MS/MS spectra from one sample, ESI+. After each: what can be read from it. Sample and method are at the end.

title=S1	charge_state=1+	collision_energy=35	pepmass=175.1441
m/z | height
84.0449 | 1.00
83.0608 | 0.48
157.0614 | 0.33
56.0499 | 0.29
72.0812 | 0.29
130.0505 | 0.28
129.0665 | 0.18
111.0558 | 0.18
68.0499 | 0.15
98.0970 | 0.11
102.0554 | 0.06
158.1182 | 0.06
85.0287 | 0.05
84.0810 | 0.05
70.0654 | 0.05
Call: C8H19N2O2+; most likely C8H18N2O2 as [M+H]+. No structure assigned. Retention time: 47 s.
Peaks:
56.0499 C3H6N+
68.0499 C4H6N+
70.0654 C4H8N+
72.0812 C4H10N+
83.0608 C4H7N2+
84.0449 C4H6NO+
84.0810 C5H10N+
85.0287 C4H5O2+
98.0970 C6H12N+
102.0554 C4H8NO2+
158.1182 C8H16NO2+
Chance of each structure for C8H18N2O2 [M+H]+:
12% CC(O)CC(=O)NCCCCN (in silico)
10% CC(CC(=O)O)NCCCCN
78% something else

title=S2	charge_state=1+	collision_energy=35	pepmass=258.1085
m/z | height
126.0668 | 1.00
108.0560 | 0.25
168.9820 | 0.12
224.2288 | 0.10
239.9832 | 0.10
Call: Likely 5-Methylcytidine, Cc1cn(C2OC(CO)C(O)C2O)c(=O)nc1N or a close isomer (C10H15N3O5, [M+H]+). Likely class: Pyrimidine nucleosides. Retention time: 252 s.
Peaks:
108.0560 C5H6N3+
126.0668 C5H8N3O+
Chance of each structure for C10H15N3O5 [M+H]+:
44% 5-Methylcytidine, Cc1cn(C2OC(CO)C(O)C2O)c(=O)nc1N
3% Cc1cn(C2OC(CO)C(O)C2O)c(N)nc1=O
53% something else

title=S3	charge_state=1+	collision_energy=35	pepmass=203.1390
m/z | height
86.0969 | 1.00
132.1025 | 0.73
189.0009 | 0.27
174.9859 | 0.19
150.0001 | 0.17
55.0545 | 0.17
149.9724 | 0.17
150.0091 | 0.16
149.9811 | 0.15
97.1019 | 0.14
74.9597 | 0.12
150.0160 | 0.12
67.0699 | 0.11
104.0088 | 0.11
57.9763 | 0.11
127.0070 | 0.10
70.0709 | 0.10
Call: Ion formula probably C9H19N2O3+. Likely class: Carboxylic acids and derivatives. Retention time: 297 s.
Peaks:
55.0545 C4H7+
86.0969 C5H12N+
97.1019 C7H13+
132.1025 C6H14NO2+
Chance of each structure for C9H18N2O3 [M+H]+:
13% Ala-Ile, CCC(C)C(NC(=O)C(C)N)C(=O)O
7% Ala-Leu, CC(C)CC(NC(=O)C(C)N)C(=O)O
80% something else

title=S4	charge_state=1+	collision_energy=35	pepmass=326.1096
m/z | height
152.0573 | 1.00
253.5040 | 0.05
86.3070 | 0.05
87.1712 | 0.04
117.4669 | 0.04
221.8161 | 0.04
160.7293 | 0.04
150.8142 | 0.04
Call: Ion formula probably C12H16N5O6+. Retention time: 313 s.
Peaks:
152.0573 C5H6N5O+
Chance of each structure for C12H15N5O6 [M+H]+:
12% CC(=O)Nc1nc2c(ncn2C2OC(CO)C(O)C2O)c(=O)[nH]1
4% CC(=O)OCC1OC(n2cnc3c(=O)[nH]c(N)nc32)C(O)C1O
84% something else

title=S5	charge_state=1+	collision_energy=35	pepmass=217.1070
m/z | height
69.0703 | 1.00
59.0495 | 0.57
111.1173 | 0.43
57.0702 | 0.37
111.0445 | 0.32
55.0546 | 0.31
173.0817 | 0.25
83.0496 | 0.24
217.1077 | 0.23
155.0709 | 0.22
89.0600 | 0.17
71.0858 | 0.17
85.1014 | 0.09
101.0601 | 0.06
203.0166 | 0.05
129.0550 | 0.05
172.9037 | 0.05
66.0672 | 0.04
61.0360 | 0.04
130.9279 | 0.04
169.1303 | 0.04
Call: C10H17O5+; most likely C10H16O5 as [M+H]+. No structure assigned. A better scan would help confirm this. Retention time: 450 s.
Peaks:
55.0546 C4H7+
57.0702 C4H9+
59.0495 C3H7O+
69.0703 C5H9+
71.0858 C5H11+
83.0496 C5H7O+
85.1014 C6H13+
89.0600 C4H9O2+
101.0601 C5H9O2+
111.0445 C6H7O2+
111.1173 C8H15+
129.0550 C6H9O3+
155.0709 C8H11O3+
173.0817 C8H13O4+
217.1077 C10H17O5+ (precursor)
Chance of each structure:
26% Lactone G (AA-DEG), O=C1CCCCC(=O)OCCOCCO1 as [M+H]+
8% bis(2-hydroxyethyl) hexanedioate, O=C(CCCCC(=O)OCCO)OCCO as [M+H-H2O]+
3% 6-[2-(2-hydroxyethoxy)ethoxy]-6-oxohexanoic acid, O=C(O)CCCCC(=O)OCCOCCO as [M+H-H2O]+
63% something else

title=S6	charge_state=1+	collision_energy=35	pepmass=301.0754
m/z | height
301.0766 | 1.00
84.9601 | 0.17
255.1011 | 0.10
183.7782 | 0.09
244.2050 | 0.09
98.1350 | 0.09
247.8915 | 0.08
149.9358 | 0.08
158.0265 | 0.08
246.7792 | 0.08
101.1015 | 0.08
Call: The ion is C18H15NaOP+. Another ion of the same compound would help confirm this. Retention time: 558 s.

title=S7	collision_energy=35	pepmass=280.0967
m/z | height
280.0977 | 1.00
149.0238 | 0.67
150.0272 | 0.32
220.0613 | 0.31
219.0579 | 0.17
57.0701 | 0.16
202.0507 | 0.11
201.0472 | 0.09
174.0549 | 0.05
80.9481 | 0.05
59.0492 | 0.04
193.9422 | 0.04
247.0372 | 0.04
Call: Ion formula probably C18H16OP+. What was isolated is the M+1 isotope of that ion. Retention time: 559 s.

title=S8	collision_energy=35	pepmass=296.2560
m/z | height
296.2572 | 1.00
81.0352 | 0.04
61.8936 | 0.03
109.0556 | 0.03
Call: The ion is C16H35NNaO2+. Another ion of the same compound would help confirm this. Retention time: 564 s.

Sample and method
Species: Vibrio cholerae
MS platform: Thermo Fusion Orbitrap
Method: rp pos
Strain: N16961 background
Material: bacterial cells
This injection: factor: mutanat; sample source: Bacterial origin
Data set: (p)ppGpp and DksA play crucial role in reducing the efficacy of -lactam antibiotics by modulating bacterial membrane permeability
